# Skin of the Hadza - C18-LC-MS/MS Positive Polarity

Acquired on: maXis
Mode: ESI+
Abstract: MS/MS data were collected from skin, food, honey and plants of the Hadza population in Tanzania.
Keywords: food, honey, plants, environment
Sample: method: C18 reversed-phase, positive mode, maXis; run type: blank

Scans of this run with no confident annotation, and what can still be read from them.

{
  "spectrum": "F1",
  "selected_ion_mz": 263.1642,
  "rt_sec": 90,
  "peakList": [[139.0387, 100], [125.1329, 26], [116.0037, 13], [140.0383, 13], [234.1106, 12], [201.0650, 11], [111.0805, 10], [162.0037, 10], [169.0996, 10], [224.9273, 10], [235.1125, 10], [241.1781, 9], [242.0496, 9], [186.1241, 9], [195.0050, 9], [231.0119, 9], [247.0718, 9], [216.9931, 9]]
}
Ion C16H23O3+, likely [M+H]+ of C16H22O3; structure open. Estimated probability 0.73.
Annotated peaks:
  139.0387: C7H7O3+
  125.1329: C9H17+
  111.0805: C7H11O+
Candidates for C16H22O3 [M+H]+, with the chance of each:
  Homosalate, CC1CC(OC(=O)c2ccccc2O)CC(C)(C)C1 (0.06)
  [(E)-non-2-enyl] 4-hydroxybenzoate, CCCCCCC=CCOC(=O)c1ccc(O)cc1 (0.04)
  other (0.90)

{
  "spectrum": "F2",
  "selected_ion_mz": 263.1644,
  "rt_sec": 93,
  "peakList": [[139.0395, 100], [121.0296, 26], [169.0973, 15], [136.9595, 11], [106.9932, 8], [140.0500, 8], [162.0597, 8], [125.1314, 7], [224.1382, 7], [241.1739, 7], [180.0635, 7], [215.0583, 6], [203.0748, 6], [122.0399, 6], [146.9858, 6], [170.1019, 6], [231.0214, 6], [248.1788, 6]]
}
Ion C16H23O3+, likely [M+H]+ of C16H22O3; structure open. Estimated probability 0.87.
Annotated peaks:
  139.0395: C7H7O3+
  121.0296: C7H5O2+
Candidates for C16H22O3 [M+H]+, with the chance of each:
  Homosalate, CC1CC(OC(=O)c2ccccc2O)CC(C)(C)C1 (0.19)
  other (0.81)

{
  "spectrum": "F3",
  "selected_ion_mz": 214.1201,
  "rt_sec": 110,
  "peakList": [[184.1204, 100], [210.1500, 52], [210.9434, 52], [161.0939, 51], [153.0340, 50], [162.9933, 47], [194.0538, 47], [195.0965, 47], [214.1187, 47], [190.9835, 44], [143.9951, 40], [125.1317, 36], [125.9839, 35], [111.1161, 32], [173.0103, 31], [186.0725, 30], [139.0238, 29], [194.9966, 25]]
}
Small ions: 111.1161 C8H15+.

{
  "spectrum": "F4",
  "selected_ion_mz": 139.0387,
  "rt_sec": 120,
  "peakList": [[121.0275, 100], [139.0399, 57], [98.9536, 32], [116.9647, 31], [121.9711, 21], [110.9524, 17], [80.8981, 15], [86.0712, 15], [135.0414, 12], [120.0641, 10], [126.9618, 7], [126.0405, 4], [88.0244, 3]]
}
Ion C7H7O3+, likely [M+H]+ of C7H6O3; structure open.

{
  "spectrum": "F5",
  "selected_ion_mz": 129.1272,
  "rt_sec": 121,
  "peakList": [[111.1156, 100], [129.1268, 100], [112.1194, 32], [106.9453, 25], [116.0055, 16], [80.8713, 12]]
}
Ion formula probably C8H17O+. A better scan would help confirm this.

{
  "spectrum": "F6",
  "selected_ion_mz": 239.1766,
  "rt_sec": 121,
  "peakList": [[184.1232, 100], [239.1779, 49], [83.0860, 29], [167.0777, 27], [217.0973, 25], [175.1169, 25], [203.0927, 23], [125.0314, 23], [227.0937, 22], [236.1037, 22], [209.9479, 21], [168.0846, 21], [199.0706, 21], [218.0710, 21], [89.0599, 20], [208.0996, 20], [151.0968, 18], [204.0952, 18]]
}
Small ions: 89.0599 C4H9O2+, 83.0860 C6H11+.

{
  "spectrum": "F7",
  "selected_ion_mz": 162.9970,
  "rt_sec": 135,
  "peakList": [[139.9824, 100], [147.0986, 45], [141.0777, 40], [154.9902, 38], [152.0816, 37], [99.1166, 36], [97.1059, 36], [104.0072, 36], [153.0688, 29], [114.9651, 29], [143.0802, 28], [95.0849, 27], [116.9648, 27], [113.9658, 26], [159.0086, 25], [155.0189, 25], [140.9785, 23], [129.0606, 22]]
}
Likely inorganic or metal-containing ion. A better scan would help confirm this. Estimated probability 0.60.

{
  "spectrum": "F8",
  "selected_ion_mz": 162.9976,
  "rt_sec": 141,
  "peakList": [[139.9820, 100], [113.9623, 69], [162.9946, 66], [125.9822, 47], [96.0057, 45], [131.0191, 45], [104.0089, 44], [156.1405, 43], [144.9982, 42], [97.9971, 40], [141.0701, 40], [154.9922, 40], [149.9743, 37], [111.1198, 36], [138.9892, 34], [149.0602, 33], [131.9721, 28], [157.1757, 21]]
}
Likely inorganic or metal-containing ion. A better scan would help confirm this. Estimated probability 0.67.

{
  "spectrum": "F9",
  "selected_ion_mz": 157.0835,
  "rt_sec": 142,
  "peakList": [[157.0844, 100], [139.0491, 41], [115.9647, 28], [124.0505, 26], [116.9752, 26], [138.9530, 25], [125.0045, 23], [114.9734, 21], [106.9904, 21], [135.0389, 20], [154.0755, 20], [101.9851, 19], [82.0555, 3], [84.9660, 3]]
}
Ion formula probably C6H14NaO3+. This spectrum alone may not be enough to confirm it. Some main peaks are unassigned, so the spectrum may be mixed.

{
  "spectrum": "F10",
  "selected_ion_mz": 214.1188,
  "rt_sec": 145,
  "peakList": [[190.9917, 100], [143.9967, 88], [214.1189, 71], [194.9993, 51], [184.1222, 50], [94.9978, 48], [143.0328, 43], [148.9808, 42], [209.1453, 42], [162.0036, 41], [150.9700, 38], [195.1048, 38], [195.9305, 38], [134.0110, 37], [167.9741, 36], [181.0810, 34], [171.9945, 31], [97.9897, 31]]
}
No confident match or formula.

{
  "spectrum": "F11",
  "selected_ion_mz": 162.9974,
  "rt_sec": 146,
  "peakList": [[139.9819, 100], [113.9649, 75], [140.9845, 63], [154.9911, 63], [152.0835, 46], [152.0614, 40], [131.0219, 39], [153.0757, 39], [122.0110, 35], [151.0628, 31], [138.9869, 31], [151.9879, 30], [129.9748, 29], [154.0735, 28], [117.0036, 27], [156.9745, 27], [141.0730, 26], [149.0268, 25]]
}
Likely inorganic or metal-containing ion. A better scan would help confirm this. Estimated probability 0.69.

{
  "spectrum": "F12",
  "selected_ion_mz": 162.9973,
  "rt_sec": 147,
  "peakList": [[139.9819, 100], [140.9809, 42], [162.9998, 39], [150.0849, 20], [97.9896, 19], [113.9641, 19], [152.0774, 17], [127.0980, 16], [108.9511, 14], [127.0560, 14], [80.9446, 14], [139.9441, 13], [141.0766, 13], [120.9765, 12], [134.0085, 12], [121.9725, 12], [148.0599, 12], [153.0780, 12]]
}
Likely inorganic or metal-containing ion. A better scan would help confirm this. Estimated probability 0.72.

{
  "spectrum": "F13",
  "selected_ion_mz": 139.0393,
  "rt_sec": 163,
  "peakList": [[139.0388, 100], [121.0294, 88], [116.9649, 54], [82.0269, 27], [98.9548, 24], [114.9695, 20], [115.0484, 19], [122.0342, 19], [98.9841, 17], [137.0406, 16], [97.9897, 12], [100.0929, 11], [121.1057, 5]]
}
Ion C7H7O3+, likely [M+H]+ of C7H6O3; structure open.

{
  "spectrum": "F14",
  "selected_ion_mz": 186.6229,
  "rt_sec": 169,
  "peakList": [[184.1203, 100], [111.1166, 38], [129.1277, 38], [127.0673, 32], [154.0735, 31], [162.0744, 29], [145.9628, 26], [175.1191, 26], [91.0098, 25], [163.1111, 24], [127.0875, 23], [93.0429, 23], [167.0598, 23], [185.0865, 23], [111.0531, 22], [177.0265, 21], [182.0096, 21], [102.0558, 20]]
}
No annotation.

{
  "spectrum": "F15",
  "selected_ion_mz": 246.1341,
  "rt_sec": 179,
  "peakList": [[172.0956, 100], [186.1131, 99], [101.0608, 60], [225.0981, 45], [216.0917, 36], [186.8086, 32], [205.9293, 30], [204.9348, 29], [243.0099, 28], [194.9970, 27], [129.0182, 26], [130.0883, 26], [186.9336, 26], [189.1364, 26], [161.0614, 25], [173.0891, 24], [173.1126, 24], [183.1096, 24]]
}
Ion formula probably C11H20NO5+. A better scan would help confirm this. Some main peaks are unassigned, so the spectrum may be mixed.
